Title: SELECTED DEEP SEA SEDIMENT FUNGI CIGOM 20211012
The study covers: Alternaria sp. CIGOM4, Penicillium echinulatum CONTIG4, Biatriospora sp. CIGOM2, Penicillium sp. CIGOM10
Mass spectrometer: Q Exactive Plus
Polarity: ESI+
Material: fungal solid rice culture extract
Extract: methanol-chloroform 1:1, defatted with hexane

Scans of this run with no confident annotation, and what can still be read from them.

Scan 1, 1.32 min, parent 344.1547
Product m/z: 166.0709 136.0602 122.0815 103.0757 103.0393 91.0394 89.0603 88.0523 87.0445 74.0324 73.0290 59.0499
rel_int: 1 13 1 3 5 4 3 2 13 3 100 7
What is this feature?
Ranked ion formulas (unconfirmed): C12H26NO10+ (score 0.73, explains 76%). Top candidate: [M+NH4]+ of C12H22O10. Under C12H26NO10+: fragments: 103.0393 C4H7O3+, 91.0394 C3H7O3+, 87.0445 C4H7O2+, 73.0290 C3H5O2+, 59.0499 C3H7O+. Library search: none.

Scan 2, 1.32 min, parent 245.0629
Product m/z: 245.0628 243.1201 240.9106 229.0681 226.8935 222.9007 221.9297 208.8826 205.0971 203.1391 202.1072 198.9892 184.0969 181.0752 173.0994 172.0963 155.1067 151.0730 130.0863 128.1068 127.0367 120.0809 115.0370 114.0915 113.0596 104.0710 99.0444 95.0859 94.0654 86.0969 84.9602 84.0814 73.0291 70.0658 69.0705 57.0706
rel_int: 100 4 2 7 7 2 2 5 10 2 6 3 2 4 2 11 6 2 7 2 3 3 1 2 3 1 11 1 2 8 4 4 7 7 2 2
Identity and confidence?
By mass alone: 113.0596 C6H9O2+, 99.0444 C5H7O2+, 94.0654 C6H8N+. Formula: undetermined. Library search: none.

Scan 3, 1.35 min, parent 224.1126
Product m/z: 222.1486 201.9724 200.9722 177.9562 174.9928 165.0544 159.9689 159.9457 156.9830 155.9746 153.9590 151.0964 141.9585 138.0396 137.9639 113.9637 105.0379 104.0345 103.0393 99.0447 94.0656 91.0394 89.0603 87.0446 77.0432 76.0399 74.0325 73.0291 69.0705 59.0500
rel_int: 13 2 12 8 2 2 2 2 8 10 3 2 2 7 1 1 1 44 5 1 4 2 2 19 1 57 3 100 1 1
label: - - - - - - - - - - - - - [C3H8NO5+ (loss of C5H10O)] - - - [C3H6NO3+ (loss of C5H12O3)] [C4H7O3+ (loss of C4H11NO3)] - [C6H8N+ (loss of C2H10O6)] - - [C4H7O2+ (loss of C4H11NO4)] - [C2H6NO2+ (loss of C6H12O4)] - [C3H5O2+ (loss of C5H13NO4)] - -
What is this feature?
Best ion formula, uncertain: C8H18NO6+.

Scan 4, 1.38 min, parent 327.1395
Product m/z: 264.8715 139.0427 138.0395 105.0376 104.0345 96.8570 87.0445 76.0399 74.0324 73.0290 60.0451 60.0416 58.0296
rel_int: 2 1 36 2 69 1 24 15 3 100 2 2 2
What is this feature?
By mass alone: 104.0345 C3H6NO3+, 87.0445 C4H7O2+, 76.0399 C2H6NO2+, 73.0290 C3H5O2+. Formula: undetermined. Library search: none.

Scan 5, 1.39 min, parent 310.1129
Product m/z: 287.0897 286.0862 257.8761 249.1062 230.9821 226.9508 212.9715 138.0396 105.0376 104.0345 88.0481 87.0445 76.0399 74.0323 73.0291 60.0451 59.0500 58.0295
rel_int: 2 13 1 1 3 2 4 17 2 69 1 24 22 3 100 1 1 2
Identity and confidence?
By mass alone: 104.0345 C3H6NO3+, 87.0445 C4H7O2+, 76.0399 C2H6NO2+. Formula: undetermined. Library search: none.

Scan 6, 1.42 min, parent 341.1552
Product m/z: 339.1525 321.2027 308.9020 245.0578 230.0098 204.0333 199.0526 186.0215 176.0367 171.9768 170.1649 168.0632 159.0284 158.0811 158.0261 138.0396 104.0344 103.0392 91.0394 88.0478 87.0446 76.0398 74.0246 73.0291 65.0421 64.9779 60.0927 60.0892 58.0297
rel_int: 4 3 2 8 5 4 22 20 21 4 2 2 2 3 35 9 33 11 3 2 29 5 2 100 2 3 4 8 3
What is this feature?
By mass alone: 104.0344 C3H6NO3+, 103.0392 C4H7O3+, 87.0446 C4H7O2+. Formula: undetermined. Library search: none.

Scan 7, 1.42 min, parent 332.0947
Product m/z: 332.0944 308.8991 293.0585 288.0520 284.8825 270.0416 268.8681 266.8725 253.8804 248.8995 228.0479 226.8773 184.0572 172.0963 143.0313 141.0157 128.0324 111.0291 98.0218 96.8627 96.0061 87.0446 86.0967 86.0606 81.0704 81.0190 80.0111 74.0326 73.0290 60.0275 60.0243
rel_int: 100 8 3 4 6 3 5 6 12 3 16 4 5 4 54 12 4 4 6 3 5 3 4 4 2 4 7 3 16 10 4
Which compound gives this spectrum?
By mass alone: 86.0967 C5H12N+, 86.0606 C4H8NO+, 73.0290 C3H5O2+. Ranked ion formulas (unconfirmed): C11H19NNaO9+ (score 0.20, explains 57%). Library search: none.

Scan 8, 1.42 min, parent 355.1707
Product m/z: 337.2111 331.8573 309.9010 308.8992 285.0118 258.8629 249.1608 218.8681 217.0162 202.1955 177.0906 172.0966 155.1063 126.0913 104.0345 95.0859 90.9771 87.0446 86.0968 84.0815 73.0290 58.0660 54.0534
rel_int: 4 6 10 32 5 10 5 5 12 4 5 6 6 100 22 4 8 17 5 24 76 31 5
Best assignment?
By mass alone: 126.0913 C7H12NO+, 104.0345 C3H6NO3+, 87.0446 C4H7O2+, 86.0968 C5H12N+, 73.0290 C3H5O2+. Formula: undetermined. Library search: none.
